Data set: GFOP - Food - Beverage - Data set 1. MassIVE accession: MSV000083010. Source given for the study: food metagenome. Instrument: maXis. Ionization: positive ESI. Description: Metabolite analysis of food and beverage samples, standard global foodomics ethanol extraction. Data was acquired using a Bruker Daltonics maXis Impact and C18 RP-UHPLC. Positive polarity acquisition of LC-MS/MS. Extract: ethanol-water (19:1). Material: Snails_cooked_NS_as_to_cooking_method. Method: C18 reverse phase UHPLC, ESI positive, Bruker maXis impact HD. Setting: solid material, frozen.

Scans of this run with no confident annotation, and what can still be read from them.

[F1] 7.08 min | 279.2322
173.133 14
149.132 17 C11H17+
137.132 15 C10H17+
135.118 28
131.087 24
123.117 14 C9H15+
109.102 35 C8H13+
107.087 20
95.086 98 C7H11+
93.071 20
91.054 14 C7H7+
81.071 100 C6H9+
79.055 25 C6H7+
67.056 19
Assignment: Composition C18H31O2+; not identified further. Likely class: Fatty Acyls. A better scan would help confirm this.

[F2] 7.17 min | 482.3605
482.361 100 precursor
185.076 6
184.073 93
125.000 25 C2H6O4P+
105.110 5
104.107 84 C5H14NO+
86.097 9 C5H12N+
Assignment: Probably LPC O-16:0, C24H52NO6P, as [M+H]+.

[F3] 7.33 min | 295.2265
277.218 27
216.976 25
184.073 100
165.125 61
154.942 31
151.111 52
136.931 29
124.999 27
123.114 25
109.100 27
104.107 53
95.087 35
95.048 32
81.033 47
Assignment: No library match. Formula: undetermined. By mass alone: 104.107 C5H14NO+, 81.033 C5H5O+.

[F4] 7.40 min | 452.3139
452.313 12 precursor
434.304 6 C22H45NO5P+
378.277 7 C19H41NO4P+
299.314 5
298.311 23 C19H40NO+
281.303 23
280.300 100 C19H38N+
155.010 6 C3H8O5P+
Assignment: Tentatively the lipid LPE O-17:1 (C22H46NO6P, [M+H]+).

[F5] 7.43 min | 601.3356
342.309 24
341.305 100 C21H41O3+
261.037 4 C6H14O9P+
155.011 13 C3H8O5P+
Assignment: Probably LPI 18:0, C27H53O12P, as [M+H]+.

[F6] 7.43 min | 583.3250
558.025 8
490.259 6
465.231 4
429.323 7
342.312 14
341.304 49 C21H41O3+
267.268 6 C18H35O+
184.074 12
156.010 6
155.009 100 C3H8O5P+
113.129 5
109.104 4
98.985 15 H4O4P+
Assignment: Tentatively the lipid LPI 18:0 (C27H53O12P, [M+H-H2O]+). A better scan would help confirm this.

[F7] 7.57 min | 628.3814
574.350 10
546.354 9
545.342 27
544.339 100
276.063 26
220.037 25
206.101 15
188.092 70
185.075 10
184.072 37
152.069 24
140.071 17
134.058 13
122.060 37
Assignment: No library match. Formula: undetermined. Precursor loses 3 H2O to 574.350. By mass alone: 140.071 C7H10NO2+, 122.060 C7H8NO+.

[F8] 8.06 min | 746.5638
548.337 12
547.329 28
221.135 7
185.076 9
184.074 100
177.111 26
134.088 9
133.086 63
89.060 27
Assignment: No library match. Formula: undetermined. By mass alone: 133.086 C6H13O3+, 89.060 C4H9O2+.

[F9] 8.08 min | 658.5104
658.513 17 precursor
460.285 13
459.282 63 C20H43O11+
415.252 11
309.189 5
265.163 9
221.140 9
178.116 5
177.112 44 C8H17O4+
134.090 12
133.086 100 C6H13O3+
131.070 5 C6H11O3+
89.061 38 C4H9O2+
Assignment: Likely formula C33H68O11 ([M+NH4]+, ion C33H72NO11+). Likely class: Organooxygen compounds. A better scan would help confirm this.
Possible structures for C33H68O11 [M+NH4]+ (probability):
- CCCCCCCCCCCC(C)OCCOCCOCCOCCOCCOCCOCCOCCOCCOCCO: 0.13
- C13-Alcohol-10-ethoxylate, CCCCCCCCCCCCCOCCOCCOCCOCCOCCOCCOCCOCCOCCOCCO: 0.08
- none of these: 0.79

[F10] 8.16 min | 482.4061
480.361 10
309.338 7
308.332 10
284.184 9
283.176 60 C12H27O7+
239.151 13
195.126 6
184.075 8
177.112 35
177.085 8
134.089 10
133.085 100
107.072 5
89.061 64
Assignment: Likely formula C25H52O7 ([M+NH4]+, ion C25H56NO7+). Likely class: Organooxygen compounds. A better scan would help confirm this.
Possible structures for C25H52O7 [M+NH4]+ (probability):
- CCCCCCCCCCCCCOCCOCCOCCOCCOCCOCCO: 0.30
- CCCCCCCCCCCC(C)OCCOCCOCCOCCOCCOCCO (in silico): 0.04
- CC(C)CCCCCCCCCCOCCOCCOCCOCCOCCOCCO: 0.03
- none of these: 0.63

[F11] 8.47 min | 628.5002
628.494 14 precursor
625.033 11
416.262 14
415.253 53 C18H39O10+
371.226 10
327.210 5
325.271 7
283.176 6 C12H27O7+
221.134 11
178.117 7
177.113 60 C8H17O4+
134.086 6
133.086 100 C6H13O3+
89.061 43 C4H9O2+
Assignment: Likely formula C32H66O10 ([M+NH4]+, ion C32H70NO10+). Likely class: Organooxygen compounds.
Possible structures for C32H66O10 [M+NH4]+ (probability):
- CCCCCCCCCCCCCCOCCOCCOCCOCCOCCOCCOCCOCCOCCO: 0.29
- CCCCCCCCCCCCC(C)OCCOCCOCCOCCOCCOCCOCCOCCOCCO (in silico): 0.04
- none of these: 0.67

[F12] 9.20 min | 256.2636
256.263 100 precursor
239.253 4
238.254 17 C16H32N+
116.973 6
84.082 15 C5H10N+
70.066 6
69.071 4
Assignment: Likely formula C16H33NO ([M+H]+, ion C16H34NO+). A better scan would help confirm this.

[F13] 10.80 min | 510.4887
254.248 16 C16H32NO+
237.240 19
236.237 100 C16H30N+
224.237 12 C15H30N+
Assignment: Probably Cer 32:1;O2, C32H63NO3, as [M+H]+.

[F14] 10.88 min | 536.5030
518.499 4
489.800 4
426.797 6
381.800 6
283.280 5
282.281 9
264.269 9 C18H34N+
262.250 20
254.246 18
250.254 5 C17H32N+
237.239 15
236.237 100 C16H30N+
224.239 10
Assignment: Likely formula C34H65NO3 ([M+H]+, ion C34H66NO3+). A better scan would help confirm this.

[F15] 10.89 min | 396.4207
396.420 100 precursor
379.339 3
157.101 3
144.139 22 C8H18NO+
102.089 2
Assignment: Best ion formula, uncertain: C26H54NO+.
Possible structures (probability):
- N-octadecyloctanamide, CCCCCCCCCCCCCCCCCCNC(=O)CCCCCCC as [M+H]+: 0.43
- 2,4-diethyl-4-octadecylmorpholin-4-ium, CCCCCCCCCCCCCCCCCC[N+]1(CC)CCOC(CC)C1 as [M]+: 0.03
- none of these: 0.54
